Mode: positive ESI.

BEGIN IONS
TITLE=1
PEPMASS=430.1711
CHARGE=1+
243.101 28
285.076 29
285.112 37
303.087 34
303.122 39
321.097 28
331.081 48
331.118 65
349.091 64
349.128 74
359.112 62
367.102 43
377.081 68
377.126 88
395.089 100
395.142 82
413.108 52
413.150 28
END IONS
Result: Ion formula probably C19H28NO10+. Estimated probability 0.72. Retention time: 2.8 min.
Peak assignments: m/z 285.076 C16H13O5+ (loss of C3H15NO5); m/z 285.112 C17H17O4+ (loss of C2H11NO6); m/z 303.087 C16H15O6+ (loss of C3H13NO4); m/z 303.122 C17H19O5+ (loss of C2H9NO5); m/z 321.097 C16H17O7+ (loss of C3H11NO3); m/z 331.081 C17H15O7+ (loss of C2H13NO3); m/z 331.118 C18H19O6+ (loss of CH9NO4); m/z 349.091 C17H17O8+ (loss of C2H11NO2); m/z 349.128 C18H21O7+ (loss of CH7NO3); m/z 359.112 C19H19O7+ (loss of H9NO3); m/z 367.102 C17H19O9+ (loss of C2H9NO)

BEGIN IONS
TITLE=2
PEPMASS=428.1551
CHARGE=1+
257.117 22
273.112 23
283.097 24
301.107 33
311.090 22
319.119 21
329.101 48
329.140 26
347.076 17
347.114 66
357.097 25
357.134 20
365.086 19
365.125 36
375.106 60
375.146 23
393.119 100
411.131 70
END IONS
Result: C19H26NO10+; most likely C19H22O10 as [M+NH4]+. No structure assigned. Estimated probability 0.87. Retention time: 2.8 min.
Peak assignments: m/z 257.117 C16H17O3+ (loss of C3H9NO7); m/z 273.112 C16H17O4+ (loss of C3H9NO6); m/z 283.097 C17H15O4+ (loss of C2H11NO6); m/z 301.107 C17H17O5+ (loss of C2H9NO5); m/z 311.090 C18H15O5+ (loss of CH11NO5); m/z 319.119 C17H19O6+ (loss of C2H7NO4); m/z 329.101 C18H17O6+ (loss of CH9NO4); m/z 347.076 C17H15O8+ (loss of C2H11NO2); m/z 347.114 C18H19O7+ (loss of CH7NO3); m/z 357.097 C19H17O7+ (loss of H9NO3); m/z 365.086 C17H17O9+ (loss of C2H9NO); m/z 393.119 C19H21O9+ (loss of H2O + NH3)

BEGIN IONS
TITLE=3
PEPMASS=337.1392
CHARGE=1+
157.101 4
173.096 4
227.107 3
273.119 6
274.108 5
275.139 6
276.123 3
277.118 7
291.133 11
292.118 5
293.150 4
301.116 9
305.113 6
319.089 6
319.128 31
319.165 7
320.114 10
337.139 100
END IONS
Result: C16H21N2O6+; most likely C16H20N2O6 as [M+H]+. No structure assigned. Estimated probability 0.75. Retention time: 2.8 min.
Peak assignments: m/z 157.101 C12H13+ (loss of C4H8N2O6); m/z 173.096 C12H13O+ (loss of C4H8N2O5); m/z 227.107 C15H15O2+ (loss of CH6N2O4); m/z 274.108 C15H16NO4+ (loss of CH5NO2); m/z 275.139 C15H19N2O3+ (loss of CH2O3); m/z 276.123 C15H18NO4+ (loss of CH3NO2); m/z 277.118 C14H17N2O4+ (loss of C2H4O2); m/z 292.118 C15H18NO5+ (loss of CH3NO); m/z 293.150 C15H21N2O4+ (loss of CO2); m/z 305.113 C15H17N2O5+ (loss of CH4O); m/z 319.128 C16H19N2O5+ (loss of H2O); m/z 337.139 C16H21N2O6+ (precursor)

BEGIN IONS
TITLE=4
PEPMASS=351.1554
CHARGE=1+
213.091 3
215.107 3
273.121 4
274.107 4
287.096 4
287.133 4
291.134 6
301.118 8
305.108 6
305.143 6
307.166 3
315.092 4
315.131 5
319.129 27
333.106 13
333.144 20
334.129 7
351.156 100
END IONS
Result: Ion formula probably C17H23N2O6+. Estimated probability 0.85. Retention time: 2.9 min.
Peak assignments: m/z 213.091 C14H13O2+ (loss of C3H10N2O4); m/z 215.107 C14H15O2+ (loss of C3H8N2O4); m/z 273.121 C12H19NO6+•; m/z 274.107 C15H16NO4+ (loss of C2H7NO2); m/z 291.134 C15H19N2O4+ (loss of C2H4O2); m/z 301.118 C16H17N2O4+ (loss of CH6O2); m/z 307.166 C16H23N2O4+ (loss of CO2); m/z 319.129 C16H19N2O5+ (loss of CH4O); m/z 333.144 C17H21N2O5+ (loss of H2O); m/z 334.129 C17H20NO6+ (loss of NH3); m/z 351.156 C17H23N2O6+ (precursor)

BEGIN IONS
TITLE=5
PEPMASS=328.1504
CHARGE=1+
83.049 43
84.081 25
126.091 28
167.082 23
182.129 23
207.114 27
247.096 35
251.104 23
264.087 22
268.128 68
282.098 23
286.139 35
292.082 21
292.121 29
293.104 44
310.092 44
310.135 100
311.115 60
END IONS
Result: Precursor loses C2H2O to 286.139, C2H4O2 to 268.128. Low-mass fragments fit 167.082 C8H11N2O2+, 126.091 C7H12NO+, 84.081 C5H10N+, 83.049 C5H7O+. Often a marker: 84.081 (lysine or pipecolate immonium); isomers are possible. Retention time: 2.9 min.

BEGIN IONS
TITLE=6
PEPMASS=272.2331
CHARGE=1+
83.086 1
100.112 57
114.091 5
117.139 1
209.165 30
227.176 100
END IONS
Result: Precursor loses C2H7N to 227.176. Formula candidates: C14H30N3O2+ 0.83. If right, neutral C14H29N3O2, [M+H]+. Under C14H30N3O2+: main product ions: 227.176 C12H23N2O2+, 209.165 C12H21N2O+, 114.091 C6H12NO+, 100.112 C6H14N+. Retention time: 2.9 min.

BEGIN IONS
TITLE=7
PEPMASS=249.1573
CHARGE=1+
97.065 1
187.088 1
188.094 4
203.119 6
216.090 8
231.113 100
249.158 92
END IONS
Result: Ion formula C12H22N2NaO2+; adduct and structure open. Another ion of the same compound would help confirm this. Retention time: 3.0 min.

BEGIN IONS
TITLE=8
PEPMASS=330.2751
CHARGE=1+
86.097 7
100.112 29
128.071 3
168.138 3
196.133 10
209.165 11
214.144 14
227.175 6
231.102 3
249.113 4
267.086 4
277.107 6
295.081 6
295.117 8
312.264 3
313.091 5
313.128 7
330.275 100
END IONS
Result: Precursor loses H2O to 312.264. Formula candidates: C17H36N3O3+ 0.53. If right, neutral C17H35N3O3, [M+H]+. Under C17H36N3O3+: fragment formulas: 312.264 C17H34N3O2+, 227.175 C12H23N2O2+, 214.144 C11H20NO3+, 168.138 C10H18NO+, 128.071 C6H10NO2+, 100.112 C6H14N+, 86.097 C5H12N+. Retention time: 2.8 min.

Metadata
Source given for the study: environmental samples
MS platform: Q Exactive
Sample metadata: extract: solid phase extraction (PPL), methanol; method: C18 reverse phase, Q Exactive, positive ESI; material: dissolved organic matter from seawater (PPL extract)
Project: Lab ETNP 2017 and 2018
